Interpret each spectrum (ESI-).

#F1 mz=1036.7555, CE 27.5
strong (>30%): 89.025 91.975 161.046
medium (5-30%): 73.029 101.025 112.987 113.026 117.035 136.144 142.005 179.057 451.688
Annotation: Low-mass fragments fit 113.026 C5H5O3-, 101.025 C4H5O3-, 89.025 C3H5O3-, 73.029 C3H5O2-. Possible markers: 113.026 (hexuronic acid or hexose fragment), 89.025 (lactate). Formula: undetermined. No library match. Retention 947 s.

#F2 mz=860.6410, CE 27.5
strong (>30%): 91.975 168.045 [C4H11NO4P-] 281.249 [C18H33O2-] 309.279 [C20H37O2-] 800.665
medium (5-30%): 60.904 176.193 273.001 [C6H10O10P-] 410.343 444.323 [C24H47NO4P-] 524.065
Annotation: Likely formula C46H90NO8P ([M+HCOO]-, ion C47H91NO10P-). Retention 953 s.

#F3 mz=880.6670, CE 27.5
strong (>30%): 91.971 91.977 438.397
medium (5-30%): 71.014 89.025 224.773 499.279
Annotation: Ion formula probably C48H95ClNO10-. This ion alone may not settle the call. Much of the strong signal is not assigned to this ion. Retention 960 s.

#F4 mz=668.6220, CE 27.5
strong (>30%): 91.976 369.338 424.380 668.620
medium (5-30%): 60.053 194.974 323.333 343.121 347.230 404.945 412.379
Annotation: Candidate ion formulas, none certain: C41H82NO5- (69% of fragment height). If C41H82NO5-: main product ions: 424.380 C26H50NO3-, 412.379 C25H50NO3-, 369.338 C23H45O3-, 323.333 C22H43O-. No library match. Retention 966 s.

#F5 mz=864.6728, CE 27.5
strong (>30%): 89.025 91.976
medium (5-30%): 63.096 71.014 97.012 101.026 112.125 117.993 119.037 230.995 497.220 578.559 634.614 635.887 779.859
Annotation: Low-mass fragments fit 89.025 C3H5O3-, 71.014 C3H3O2-. Possible markers: 89.025 (lactate). Formula: undetermined. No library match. Retention 976 s.

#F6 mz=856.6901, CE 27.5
strong (>30%): 89.025 [C3H5O3-] 90.959 91.976 98.880 101.026 [C4H5O3-] 119.037 179.232 280.090 305.249 [C20H33O2-] 333.768 644.723 762.928
Annotation: Probably HexCer 43:1;O4, C49H95NO10, as [M-H]-. Retention 976 s.

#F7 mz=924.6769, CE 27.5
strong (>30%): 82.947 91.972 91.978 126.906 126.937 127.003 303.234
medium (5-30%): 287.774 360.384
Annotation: Ion formula probably C50H95NNaO12-. This ion alone may not settle the call. Much of the strong signal is not assigned to this ion. Retention 976 s.

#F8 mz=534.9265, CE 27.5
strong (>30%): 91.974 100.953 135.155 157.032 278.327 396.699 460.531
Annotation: Reads as inorganic or metal-containing ion. Retention 980 s.

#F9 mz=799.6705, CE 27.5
strong (>30%): 91.976 168.044 [C4H11NO4P-] 799.667 [C46H92N2O6P- (precursor)]
medium (5-30%): 69.944 78.960 [O3P-] 141.960 168.187 586.572
Annotation: Likely formula C46H93N2O6P ([M-H]-, ion C46H92N2O6P-). Retention 989 s.

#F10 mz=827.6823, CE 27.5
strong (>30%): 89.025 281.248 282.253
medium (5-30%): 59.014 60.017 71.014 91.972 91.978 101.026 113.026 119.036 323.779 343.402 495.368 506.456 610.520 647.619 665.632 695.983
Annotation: Neutral losses: C6H10O5 to 665.632, C6H12O6 to 647.619. Low-mass fragments fit 113.026 C5H5O3-, 89.025 C3H5O3-, 71.014 C3H3O2-, 59.014 C2H3O2-. Possible markers: 89.025 (lactate). Formula: undetermined. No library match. Retention 995 s.

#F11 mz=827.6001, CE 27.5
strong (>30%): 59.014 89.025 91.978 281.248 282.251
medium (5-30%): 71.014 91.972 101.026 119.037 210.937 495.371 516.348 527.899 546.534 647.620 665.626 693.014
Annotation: Low-mass fragments fit 89.025 C3H5O3-, 71.014 C3H3O2-, 59.014 C2H3O2-. Possible markers: 89.025 (lactate). Formula: undetermined. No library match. The spectrum may be mixed. Retention 995 s.

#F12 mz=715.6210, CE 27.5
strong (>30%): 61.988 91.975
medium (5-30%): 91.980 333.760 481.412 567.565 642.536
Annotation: Candidate ion formulas, none certain: C41H83N2O7- (79% of fragment height). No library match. Retention 1002 s.

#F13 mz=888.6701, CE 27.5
strong (>30%): 91.975 281.249 [C18H33O2-] 309.281 [C20H37O2-] 337.311 [C22H41O2-]
medium (5-30%): 192.778 481.946 725.283
Annotation: Likely formula C48H94NO8P ([M+HCOO]-, ion C49H95NO10P-). Retention 1002 s.

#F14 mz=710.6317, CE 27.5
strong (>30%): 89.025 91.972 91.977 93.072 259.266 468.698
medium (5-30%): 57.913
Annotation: Ion formula probably C43H84NO6-. Much of the strong signal is not assigned to this ion. Retention 1013 s.

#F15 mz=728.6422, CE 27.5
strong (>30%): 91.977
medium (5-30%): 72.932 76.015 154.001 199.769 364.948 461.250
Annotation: Composition C43H86NO7-; not identified further. This ion alone may not settle the call. Much of the strong signal is not assigned to this ion. Retention 1015 s.

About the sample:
Species: Mus musculus
MS platform: Thermo Q Exactive Orbitrap
This injection: material: blood plasma; treatment: vehicle; medium: linoleic acid-enriched diet; diet: LA; chromatography: Reversed phase; Thermo Acclaim C30 (150 x 2.1mm,3um); sample source: Plasma
Project: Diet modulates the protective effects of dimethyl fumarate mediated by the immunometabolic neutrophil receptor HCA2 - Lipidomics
